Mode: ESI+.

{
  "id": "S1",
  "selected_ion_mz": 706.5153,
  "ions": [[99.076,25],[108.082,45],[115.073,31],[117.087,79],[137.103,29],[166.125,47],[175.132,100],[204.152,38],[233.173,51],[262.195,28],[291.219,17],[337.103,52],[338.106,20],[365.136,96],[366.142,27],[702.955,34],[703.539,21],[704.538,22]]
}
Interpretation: Tentative composition C41H73NO6P+. This ion alone may not settle the call. Eluted at 5.9 min.

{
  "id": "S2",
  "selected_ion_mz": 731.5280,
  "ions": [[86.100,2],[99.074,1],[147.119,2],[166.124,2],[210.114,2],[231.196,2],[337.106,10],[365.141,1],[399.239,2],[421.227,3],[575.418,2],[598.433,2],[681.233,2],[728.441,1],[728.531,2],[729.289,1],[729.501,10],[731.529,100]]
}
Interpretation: Tentative composition C38H76NaO11+. This ion alone may not settle the call. Eluted at 5.7 min.

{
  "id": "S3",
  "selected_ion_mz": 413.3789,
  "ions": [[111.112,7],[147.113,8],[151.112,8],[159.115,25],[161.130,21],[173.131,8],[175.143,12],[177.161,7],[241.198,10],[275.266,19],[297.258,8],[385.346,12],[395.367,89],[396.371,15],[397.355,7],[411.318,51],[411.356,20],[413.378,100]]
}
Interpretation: Tentative composition C29H49O+. Eluted at 5.7 min.

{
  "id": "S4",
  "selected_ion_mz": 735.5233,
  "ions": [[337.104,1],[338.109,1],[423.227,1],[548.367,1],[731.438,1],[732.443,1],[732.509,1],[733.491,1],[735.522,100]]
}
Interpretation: Tentative composition C37H76NaO12+. This ion alone may not settle the call. Eluted at 5.4 min.

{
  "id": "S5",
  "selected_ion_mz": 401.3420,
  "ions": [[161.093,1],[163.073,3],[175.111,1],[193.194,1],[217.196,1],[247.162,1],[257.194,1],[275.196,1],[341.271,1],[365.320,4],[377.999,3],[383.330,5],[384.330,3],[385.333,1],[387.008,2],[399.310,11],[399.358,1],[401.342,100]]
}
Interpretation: Tentative composition C27H45O2+. Eluted at 5.8 min.

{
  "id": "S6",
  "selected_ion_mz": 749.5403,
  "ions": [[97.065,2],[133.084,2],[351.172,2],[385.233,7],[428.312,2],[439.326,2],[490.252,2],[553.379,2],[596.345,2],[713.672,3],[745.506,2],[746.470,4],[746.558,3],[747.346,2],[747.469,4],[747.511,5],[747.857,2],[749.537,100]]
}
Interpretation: Tentative composition C38H78NaO12+. This ion alone may not settle the call. Eluted at 5.6 min.

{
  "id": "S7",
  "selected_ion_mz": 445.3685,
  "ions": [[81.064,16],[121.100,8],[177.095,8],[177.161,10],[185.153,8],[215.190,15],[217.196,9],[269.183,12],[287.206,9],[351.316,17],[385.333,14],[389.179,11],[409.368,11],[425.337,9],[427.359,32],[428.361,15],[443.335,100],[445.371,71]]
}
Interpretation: Composition C29H49O3+; not identified further. A better scan would help confirm this. Eluted at 5.6 min.

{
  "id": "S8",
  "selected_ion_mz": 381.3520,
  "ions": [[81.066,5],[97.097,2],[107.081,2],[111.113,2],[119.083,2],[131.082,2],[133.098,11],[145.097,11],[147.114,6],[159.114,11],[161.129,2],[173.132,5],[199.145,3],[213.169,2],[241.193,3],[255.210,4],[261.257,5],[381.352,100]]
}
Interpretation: Composition C28H45+; not identified further. A better scan would help confirm this. Eluted at 5.8 min.

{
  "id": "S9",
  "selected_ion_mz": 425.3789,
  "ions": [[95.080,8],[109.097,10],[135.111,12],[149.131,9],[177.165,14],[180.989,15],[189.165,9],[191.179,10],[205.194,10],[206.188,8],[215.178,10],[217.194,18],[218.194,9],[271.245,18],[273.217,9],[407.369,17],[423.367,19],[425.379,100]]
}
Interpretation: Tentative composition C30H49O+. Eluted at 5.9 min.

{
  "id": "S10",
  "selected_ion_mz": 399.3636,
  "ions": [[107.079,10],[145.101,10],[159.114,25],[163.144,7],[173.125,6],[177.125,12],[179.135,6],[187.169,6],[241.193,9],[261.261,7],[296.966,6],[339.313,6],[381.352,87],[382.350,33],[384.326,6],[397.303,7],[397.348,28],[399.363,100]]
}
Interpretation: Tentative composition C28H47O+. Class: Steroids and steroid derivatives. Eluted at 5.8 min.
Structure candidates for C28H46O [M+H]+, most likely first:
  fecosterol, C=C(CCC(C)C1CCC2C3=C(CCC21C)C1(C)CCC(O)CC1CC3)C(C)C 25%
  ergosta-5,7-dien-3betabeta-ol, CC(C)C(C)CCC(C)C1CCC2C3=CC=C4CC(O)CCC4(C)C3CCC21C 7%
  19-methyl-9,10-seco-5,7,10(19)-cholestatrien-3-ol, CC=C1CCC(O)CC1=CC=C1CCCC2(C)C1CCC2C(C)CCCC(C)C 5%
  other 63%
Peak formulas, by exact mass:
  145.101 C11H13+
  177.125 C12H17O+
  241.193 C18H25+
  381.352 C28H45+ (loss of H2O)
  399.363 C28H47O+ precursor

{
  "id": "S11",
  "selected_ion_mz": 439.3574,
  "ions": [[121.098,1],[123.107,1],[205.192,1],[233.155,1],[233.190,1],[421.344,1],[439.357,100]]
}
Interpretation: Tentative composition C30H47O2+. Eluted at 5.9 min.
Structure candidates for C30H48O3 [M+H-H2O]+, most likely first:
  Argentatine B, CC1CCC(C(C)(C)O)OC2CC3(C)C4CCC5C(C)(C)C(=O)CCC56CC46CCC3(C)C12 20%
  other 80%
Peak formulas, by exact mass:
  205.192 C15H25+
  233.155 C15H21O2+
  233.190 C16H25O+
  421.344 C30H45O+ (loss of H2O)
  439.357 C30H47O2+ precursor

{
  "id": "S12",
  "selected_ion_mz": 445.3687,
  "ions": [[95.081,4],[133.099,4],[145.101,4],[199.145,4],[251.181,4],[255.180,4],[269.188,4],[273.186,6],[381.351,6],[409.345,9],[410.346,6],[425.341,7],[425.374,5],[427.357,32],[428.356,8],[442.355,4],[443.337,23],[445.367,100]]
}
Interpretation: Tentative composition C29H49O3+. Eluted at 5.7 min.

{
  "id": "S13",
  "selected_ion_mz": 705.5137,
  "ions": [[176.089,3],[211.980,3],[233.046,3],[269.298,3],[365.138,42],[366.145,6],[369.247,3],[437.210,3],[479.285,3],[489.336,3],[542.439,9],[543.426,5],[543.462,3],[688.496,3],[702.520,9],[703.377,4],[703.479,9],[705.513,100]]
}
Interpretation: Tentative composition C36H74NaO11+. This ion alone may not settle the call. Eluted at 5.6 min.

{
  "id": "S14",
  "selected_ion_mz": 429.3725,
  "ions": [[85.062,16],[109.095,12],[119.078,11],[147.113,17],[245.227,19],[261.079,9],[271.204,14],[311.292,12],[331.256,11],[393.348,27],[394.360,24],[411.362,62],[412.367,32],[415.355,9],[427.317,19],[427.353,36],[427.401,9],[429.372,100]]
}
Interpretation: Composition C29H49O2+; not identified further. Eluted at 6.0 min.

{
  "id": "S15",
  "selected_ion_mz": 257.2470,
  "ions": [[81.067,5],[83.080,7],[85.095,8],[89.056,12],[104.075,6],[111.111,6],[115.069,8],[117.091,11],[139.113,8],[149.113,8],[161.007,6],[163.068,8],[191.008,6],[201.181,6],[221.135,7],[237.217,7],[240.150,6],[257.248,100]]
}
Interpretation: Tentative composition C16H33O2+. Eluted at 5.5 min.

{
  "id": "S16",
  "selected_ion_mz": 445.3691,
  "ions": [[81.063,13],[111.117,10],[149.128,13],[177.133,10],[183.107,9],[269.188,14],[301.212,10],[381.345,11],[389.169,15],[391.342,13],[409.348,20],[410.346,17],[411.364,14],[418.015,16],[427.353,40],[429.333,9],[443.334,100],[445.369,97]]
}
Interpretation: Tentative composition C29H49O3+. A better scan would help confirm this. Eluted at 5.6 min.

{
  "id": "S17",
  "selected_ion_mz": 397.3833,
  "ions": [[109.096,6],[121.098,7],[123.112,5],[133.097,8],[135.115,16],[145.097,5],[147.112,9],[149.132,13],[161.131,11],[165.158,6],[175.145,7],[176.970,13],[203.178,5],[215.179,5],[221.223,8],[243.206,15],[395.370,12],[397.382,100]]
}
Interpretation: Tentative composition C29H49+. Eluted at 5.9 min.

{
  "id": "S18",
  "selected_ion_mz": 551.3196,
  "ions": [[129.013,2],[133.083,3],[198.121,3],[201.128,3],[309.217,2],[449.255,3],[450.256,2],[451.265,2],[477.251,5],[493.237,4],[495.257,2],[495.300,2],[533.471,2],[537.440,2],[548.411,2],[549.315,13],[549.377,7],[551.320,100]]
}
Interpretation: Precursor loses C4H8 to 495.257. Eluted at 5.4 min.

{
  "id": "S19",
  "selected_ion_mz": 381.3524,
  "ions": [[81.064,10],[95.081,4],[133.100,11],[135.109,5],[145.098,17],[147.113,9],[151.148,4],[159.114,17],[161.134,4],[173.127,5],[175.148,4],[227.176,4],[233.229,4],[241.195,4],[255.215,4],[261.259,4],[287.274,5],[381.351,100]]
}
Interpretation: Tentative composition C28H45+. Eluted at 5.8 min.

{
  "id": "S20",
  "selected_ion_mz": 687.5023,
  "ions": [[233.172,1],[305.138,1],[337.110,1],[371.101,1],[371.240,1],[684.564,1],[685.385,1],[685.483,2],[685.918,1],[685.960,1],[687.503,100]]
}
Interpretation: Tentative composition C36H72NaO10+. This ion alone may not settle the call. Eluted at 5.7 min.

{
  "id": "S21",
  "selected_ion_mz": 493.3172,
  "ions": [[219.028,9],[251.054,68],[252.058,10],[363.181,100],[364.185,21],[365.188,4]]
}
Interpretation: [M+H]+ of C28H44O7; best candidate, uncertain: Sinapic acid, CCCCC(CC)COC(=O)C(=Cc1cc(OC)c(O)c(OC)c1)C(=O)OCC(CC)CCCC. Eluted at 5.6 min.
Structure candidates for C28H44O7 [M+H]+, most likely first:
  Sinapic acid, CCCCC(CC)COC(=O)C(=Cc1cc(OC)c(O)c(OC)c1)C(=O)OCC(CC)CCCC 54%
  CCCCCCCCOC(=O)C(=Cc1cc(OC)c(O)c(OC)c1)C(=O)OCCCCCCCC 25%
  other 21%
Peak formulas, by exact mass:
  219.028 C11H7O5+
  251.054 C12H11O6+
  363.181 C20H27O6+

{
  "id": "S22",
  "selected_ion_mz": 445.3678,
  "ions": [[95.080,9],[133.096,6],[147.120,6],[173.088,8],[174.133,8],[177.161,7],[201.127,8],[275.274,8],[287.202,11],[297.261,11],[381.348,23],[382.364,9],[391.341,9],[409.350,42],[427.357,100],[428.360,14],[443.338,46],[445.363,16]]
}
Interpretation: Tentative composition C29H49O3+. Eluted at 5.9 min.
Peak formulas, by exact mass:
  201.127 C14H17O+
  275.274 C20H35+
  287.202 C19H27O2+
  381.348 C28H45+ (loss of CH2O2 + H2O)
  427.357 C29H47O2+ (loss of H2O)
  445.363 C29H49O3+ precursor

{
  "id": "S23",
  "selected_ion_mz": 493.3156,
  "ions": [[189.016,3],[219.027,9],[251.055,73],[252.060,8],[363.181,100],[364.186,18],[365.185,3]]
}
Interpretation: [M+H]+ of C28H44O7; best candidate, uncertain: Sinapic acid, CCCCC(CC)COC(=O)C(=Cc1cc(OC)c(O)c(OC)c1)C(=O)OCC(CC)CCCC. Eluted at 5.6 min.
Structure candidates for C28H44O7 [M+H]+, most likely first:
  Sinapic acid, CCCCC(CC)COC(=O)C(=Cc1cc(OC)c(O)c(OC)c1)C(=O)OCC(CC)CCCC 54%
  CCCCCCCCOC(=O)C(=Cc1cc(OC)c(O)c(OC)c1)C(=O)OCCCCCCCC 25%
  other 21%
Peak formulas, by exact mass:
  219.027 C11H7O5+
  251.055 C12H11O6+
  363.181 C20H27O6+

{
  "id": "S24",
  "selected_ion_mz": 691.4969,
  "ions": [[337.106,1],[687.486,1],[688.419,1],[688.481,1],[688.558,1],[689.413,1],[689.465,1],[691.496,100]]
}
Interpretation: Tentative composition C35H72NaO11+. This ion alone may not settle the call. Eluted at 5.5 min.

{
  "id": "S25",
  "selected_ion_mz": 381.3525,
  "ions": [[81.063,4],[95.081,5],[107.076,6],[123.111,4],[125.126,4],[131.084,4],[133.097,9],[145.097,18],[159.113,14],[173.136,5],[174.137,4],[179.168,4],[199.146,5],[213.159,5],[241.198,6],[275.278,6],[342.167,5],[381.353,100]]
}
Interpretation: Tentative composition C28H45+. A better scan would help confirm this. Eluted at 5.9 min.

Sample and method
Species: Homo sapiens
Instrument: maXis
Material: skin
Clinical group: healthy
Study: DrugMetabolism
